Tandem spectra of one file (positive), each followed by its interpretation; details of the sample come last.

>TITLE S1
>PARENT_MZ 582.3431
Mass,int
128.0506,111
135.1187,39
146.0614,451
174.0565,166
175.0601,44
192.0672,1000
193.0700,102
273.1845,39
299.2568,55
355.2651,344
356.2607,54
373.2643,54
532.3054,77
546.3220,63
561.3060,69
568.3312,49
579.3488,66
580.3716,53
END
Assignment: Likely formula C34H47NO7 ([M+H]+, ion C34H48NO7+). Class: Steroids and steroid derivatives. A better scan would help confirm this. Observed at 7.0 min.
Possible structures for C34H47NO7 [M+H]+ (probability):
  0.13 CC(CCC(=O)O)C1CCC2C3C(O)CC4CC(OC(=O)CC5C(=O)Nc6ccccc65)CCC4(C)C3CC(O)C12C (in silico)
  0.87 none of these
Peak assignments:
  128.0506 C9H6N+
  146.0614 C9H8NO+
  174.0565 C10H8NO2+
  192.0672 C10H10NO3+
  299.2568 C18H35O3+
  355.2651 C24H35O2+
  356.2607 C23H34NO2+
  532.3054 C33H42NO5+ (loss of CH6O2)
  546.3220 C34H44NO5+ (loss of 2 H2O)
  568.3312 C33H46NO7+ (loss of CH2)

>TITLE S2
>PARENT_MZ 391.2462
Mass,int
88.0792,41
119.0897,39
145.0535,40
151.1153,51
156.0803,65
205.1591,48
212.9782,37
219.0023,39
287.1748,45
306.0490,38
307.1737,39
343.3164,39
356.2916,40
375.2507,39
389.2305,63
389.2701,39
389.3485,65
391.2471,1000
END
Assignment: Ion formula probably C23H35O5+. A better scan would help confirm this. Observed at 7.1 min.

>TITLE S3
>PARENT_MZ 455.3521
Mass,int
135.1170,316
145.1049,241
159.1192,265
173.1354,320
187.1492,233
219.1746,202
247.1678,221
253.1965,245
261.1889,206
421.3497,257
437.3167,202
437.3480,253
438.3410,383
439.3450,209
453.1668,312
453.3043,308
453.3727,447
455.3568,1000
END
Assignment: Ion formula probably C30H47O3+. Much of the strong signal is not assigned to this ion. Observed at 7.2 min.

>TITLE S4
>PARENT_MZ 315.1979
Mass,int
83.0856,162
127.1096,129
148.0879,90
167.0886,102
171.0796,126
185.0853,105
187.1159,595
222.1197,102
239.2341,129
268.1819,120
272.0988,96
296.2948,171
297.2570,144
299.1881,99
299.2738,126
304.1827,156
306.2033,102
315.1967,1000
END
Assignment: The ion is C20H27O3+. A better scan would help confirm this. Much of the strong signal is not assigned to this ion. Observed at 7.2 min.

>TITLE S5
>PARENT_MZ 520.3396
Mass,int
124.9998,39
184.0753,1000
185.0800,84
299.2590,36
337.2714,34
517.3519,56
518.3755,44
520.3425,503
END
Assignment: Likely formula C26H50NO7P ([M+H]+, ion C26H51NO7P+). Observed at 7.2 min.

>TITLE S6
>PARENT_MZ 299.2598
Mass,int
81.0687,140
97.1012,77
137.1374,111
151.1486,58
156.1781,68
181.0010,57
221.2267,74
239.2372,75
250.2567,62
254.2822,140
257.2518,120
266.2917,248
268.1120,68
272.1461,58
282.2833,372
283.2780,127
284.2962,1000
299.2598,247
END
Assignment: Ion formula probably C18H35O3+. A better scan would help confirm this. Much of the strong signal is not assigned to this ion. Observed at 7.2 min.

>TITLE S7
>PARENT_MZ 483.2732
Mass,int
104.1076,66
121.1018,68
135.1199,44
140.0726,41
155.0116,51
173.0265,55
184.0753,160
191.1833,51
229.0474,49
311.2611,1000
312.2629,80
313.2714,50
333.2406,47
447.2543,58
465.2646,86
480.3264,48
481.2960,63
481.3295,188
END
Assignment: Likely formula C22H43O9P ([M+H]+, ion C22H44O9P+). A better scan would help confirm this. Observed at 7.2 min.
Peak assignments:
  121.1018 C9H13+
  155.0116 C3H8O5P+
  229.0474 C6H14O7P+
  311.2611 C19H35O3+
  447.2543 C22H40O7P+ (loss of 2 H2O)
  465.2646 C22H42O8P+ (loss of H2O)

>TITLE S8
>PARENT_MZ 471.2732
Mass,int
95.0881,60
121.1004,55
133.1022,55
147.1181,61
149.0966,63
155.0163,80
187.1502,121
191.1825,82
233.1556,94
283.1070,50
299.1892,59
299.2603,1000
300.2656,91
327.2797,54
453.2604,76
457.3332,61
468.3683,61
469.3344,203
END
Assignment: Probably LPG 15:0, C21H43O9P, as [M+H]+. Observed at 7.2 min.
Peak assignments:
  121.1004 C9H13+
  133.1022 C10H13+
  147.1181 C11H15+
  149.0966 C10H13O+
  187.1502 C14H19+
  233.1556 C15H21O2+
  299.2603 C18H35O3+
  453.2604 C21H42O8P+ (loss of H2O)

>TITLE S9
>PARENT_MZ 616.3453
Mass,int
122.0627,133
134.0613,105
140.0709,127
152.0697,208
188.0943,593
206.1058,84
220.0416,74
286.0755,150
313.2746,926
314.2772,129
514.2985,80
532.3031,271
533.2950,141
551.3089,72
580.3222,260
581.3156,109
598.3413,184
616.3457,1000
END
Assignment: Likely formula C27H54NO12P ([M+H]+, ion C27H55NO12P+). Observed at 7.3 min.
Possible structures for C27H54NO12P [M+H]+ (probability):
  0.34 CCCCCCCCCCCCCCCC(=O)OCC(O)COP(=O)(O)OCCNCC1(O)OCC(O)C(O)C1O
  0.12 CCCCCCCCCCCCCCCC(=O)OC(CO)COP(=O)(O)OCCNCC1(O)OCC(O)C(O)C1O
  0.54 none of these
Peak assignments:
  134.0613 C8H8NO+
  140.0709 C7H10NO2+
  152.0697 C8H10NO2+
  313.2746 C19H37O3+
  532.3031 C26H47NO8P+ (loss of CH8O4)
  580.3222 C27H51NO10P+ (loss of 2 H2O)
  581.3156 C27H50O11P+ (loss of H2O + NH3)
  598.3413 C27H53NO11P+ (loss of H2O)
  616.3457 C27H55NO12P+ (precursor)

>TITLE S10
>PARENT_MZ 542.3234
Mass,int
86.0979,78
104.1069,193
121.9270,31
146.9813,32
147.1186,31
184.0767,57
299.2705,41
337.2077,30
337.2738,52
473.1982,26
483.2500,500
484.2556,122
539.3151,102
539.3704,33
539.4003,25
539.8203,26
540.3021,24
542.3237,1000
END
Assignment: Probably LPC 18:2, C26H50NO7P, as [M+Na]+. This ion alone may not settle the call. Observed at 7.3 min.
Peak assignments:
  86.0979 C5H12N+
  104.1069 C5H14NO+
  146.9813 C2H5NaO4P+
  147.1186 C11H15+
  184.0767 C12H10NO+
  483.2500 C23H41NaO7P+ (loss of C3H9N)
  542.3237 C26H50NNaO7P+ (precursor)

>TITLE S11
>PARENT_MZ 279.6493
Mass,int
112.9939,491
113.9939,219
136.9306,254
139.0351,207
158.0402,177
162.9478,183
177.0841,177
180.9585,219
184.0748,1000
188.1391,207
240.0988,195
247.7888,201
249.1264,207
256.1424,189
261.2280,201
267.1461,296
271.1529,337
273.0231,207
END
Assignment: Formula: undetermined. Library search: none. Observed at 7.3 min.

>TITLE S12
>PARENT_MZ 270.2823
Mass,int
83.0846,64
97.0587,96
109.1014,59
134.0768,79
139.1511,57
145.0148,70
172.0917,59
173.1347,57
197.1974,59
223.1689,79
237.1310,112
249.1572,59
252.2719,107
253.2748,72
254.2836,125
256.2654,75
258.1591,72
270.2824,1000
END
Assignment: Ion formula probably C17H36NO+. May be an in-source fragment. Observed at 7.3 min.

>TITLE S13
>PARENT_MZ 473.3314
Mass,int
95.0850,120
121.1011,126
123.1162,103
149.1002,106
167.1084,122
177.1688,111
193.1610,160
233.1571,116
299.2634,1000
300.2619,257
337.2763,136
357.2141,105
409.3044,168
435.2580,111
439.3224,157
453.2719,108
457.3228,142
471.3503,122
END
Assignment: The ion is C29H45O5+. A better scan would help confirm this. Much of the strong signal is not assigned to this ion. Observed at 7.3 min.

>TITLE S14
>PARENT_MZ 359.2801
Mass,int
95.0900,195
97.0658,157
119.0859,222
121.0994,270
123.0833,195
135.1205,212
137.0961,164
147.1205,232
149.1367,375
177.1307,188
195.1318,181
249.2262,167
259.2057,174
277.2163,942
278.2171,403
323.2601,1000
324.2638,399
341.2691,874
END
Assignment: Ion formula probably C20H39O5+. Observed at 7.3 min.

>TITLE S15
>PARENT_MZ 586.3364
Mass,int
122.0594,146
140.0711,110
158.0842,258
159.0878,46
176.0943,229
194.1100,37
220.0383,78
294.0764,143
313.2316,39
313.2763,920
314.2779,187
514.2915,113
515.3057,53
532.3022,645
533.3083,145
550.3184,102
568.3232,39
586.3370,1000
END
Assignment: Likely formula C26H52NO11P ([M+H]+, ion C26H53NO11P+). Observed at 7.4 min.
Peak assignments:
  122.0594 C7H8NO+
  140.0711 C7H10NO2+
  313.2763 C19H37O3+
  550.3184 C26H49NO9P+ (loss of 2 H2O)
  568.3232 C26H51NO10P+ (loss of H2O)
  586.3370 C26H53NO11P+ (precursor)

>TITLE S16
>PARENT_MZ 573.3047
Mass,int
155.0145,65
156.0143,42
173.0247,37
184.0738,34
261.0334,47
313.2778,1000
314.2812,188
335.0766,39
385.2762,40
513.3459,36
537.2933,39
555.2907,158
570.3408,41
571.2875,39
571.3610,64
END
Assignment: The ion is C25H50O12P+. Much of the strong signal is not assigned to this ion. Observed at 7.4 min.

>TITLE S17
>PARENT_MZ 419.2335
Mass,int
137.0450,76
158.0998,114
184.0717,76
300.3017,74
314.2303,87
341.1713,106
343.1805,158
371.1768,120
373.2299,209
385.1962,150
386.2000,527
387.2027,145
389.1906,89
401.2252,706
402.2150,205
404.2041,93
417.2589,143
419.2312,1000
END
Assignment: Likely formula C26H30N2O3 ([M+H]+, ion C26H31N2O3+). A better scan would help confirm this. Observed at 7.4 min.
Peak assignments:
  343.1805 C23H23N2O+ (loss of C3H8O2)
  371.1768 C24H23N2O2+ (loss of C2H8O)
  373.2299 C25H29N2O+ (loss of CH2O2)
  389.1906 C24H25N2O3+ (loss of C2H6)
  401.2252 C26H29N2O2+ (loss of H2O)
  419.2312 C26H31N2O3+ (precursor)

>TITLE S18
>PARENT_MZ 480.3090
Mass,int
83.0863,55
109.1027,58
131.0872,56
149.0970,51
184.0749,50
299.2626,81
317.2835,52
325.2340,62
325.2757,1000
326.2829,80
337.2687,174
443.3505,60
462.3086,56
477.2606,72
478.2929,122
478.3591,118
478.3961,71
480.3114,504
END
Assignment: Ion formula probably C23H47NO7P+. Class: Glycerophospholipids. Observed at 7.4 min.
Peak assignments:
  83.0863 C6H11+
  109.1027 C8H13+
  131.0872 C10H11+
  149.0970 C10H13O+
  317.2835 C22H37O+
  325.2757 C20H37O3+
  480.3114 C23H47NO7P+ (precursor)

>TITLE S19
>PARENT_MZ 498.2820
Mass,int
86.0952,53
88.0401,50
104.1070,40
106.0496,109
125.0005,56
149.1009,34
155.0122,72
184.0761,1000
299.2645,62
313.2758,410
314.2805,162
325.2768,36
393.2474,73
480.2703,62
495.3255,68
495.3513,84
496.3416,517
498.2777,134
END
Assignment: A weak lead: LPS 16:0, C22H44NO9P, [M+H]+. Observed at 7.4 min.
Peak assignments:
  88.0401 C3H6NO2+
  104.1070 C5H14NO+
  106.0496 C3H8NO3+
  125.0005 C2H6O4P+
  184.0761 C12H10NO+
  313.2758 C19H37O3+
  480.2703 C22H43NO8P+ (loss of H2O)

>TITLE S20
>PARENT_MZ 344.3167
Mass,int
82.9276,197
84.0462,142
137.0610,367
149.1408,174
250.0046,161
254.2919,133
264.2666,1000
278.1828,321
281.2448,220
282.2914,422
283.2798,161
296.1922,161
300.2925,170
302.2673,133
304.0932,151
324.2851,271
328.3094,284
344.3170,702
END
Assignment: Ion formula probably C20H42NO3+. Observed at 7.5 min.

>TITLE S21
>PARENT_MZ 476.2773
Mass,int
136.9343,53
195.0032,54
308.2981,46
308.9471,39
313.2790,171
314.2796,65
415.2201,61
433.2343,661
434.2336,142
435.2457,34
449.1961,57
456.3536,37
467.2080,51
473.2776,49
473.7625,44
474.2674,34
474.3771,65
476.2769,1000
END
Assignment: A weak lead: LPE 16:0, C21H44NO7P, [M+Na]+. Observed at 7.5 min.
Peak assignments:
  195.0032 C3H9NaO6P+
  308.2981 C20H38NO+
  415.2201 C19H37NaO6P+ (loss of C2H7NO)
  433.2343 C19H39NaO7P+ (loss of C2H5N)
  476.2769 C21H44NNaO7P+ (precursor)

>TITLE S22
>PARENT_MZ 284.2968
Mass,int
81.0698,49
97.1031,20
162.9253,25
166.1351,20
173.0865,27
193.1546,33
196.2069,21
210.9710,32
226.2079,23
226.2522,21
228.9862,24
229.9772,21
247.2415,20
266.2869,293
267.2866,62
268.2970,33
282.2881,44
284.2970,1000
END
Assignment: Likely formula C18H37NO ([M+H]+, ion C18H38NO+). Observed at 7.5 min.
Peak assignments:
  81.0698 C6H9+
  196.2069 C13H26N+ (loss of C5H12O)
  226.2522 C15H32N+ (loss of C3H6O)
  266.2869 C18H36N+ (loss of H2O)
  284.2970 C18H38NO+ (precursor)

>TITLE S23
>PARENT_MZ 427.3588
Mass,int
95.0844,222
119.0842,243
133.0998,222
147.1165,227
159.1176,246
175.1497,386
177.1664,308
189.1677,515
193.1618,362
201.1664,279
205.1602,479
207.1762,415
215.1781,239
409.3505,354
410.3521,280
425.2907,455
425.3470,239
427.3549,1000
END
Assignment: The ion is C29H47O2+. A better scan would help confirm this. Observed at 7.5 min.

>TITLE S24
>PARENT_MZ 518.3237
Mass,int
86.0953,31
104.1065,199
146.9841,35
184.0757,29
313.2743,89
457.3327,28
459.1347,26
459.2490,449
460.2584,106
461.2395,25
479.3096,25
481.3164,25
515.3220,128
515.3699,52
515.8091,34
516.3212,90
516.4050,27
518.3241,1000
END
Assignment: A weak lead: LPC 16:0, C24H50NO7P, [M+Na]+. Observed at 7.6 min.
Peak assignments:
  104.1065 C5H14NO+
  146.9841 C4H4O4P+
  313.2743 C19H37O3+
  459.2490 C21H41NaO7P+ (loss of C3H9N)
  479.3096 C22H49NaO7P+ (loss of C2HN)
  518.3241 C24H50NNaO7P+ (precursor)

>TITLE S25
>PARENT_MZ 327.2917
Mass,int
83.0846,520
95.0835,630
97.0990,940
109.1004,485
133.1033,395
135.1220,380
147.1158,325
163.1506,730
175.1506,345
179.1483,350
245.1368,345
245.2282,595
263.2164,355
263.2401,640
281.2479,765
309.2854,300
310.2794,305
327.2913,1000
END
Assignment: The ion is C20H39O3+. A better scan would help confirm this. Much of the strong signal is not assigned to this ion. Observed at 7.6 min.

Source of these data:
Source: Mus musculus
Acquired on: maXis
Preparation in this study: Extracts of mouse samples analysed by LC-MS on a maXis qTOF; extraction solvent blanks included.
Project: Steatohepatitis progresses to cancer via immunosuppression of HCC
Tags: HCC, NAFLD, NASH
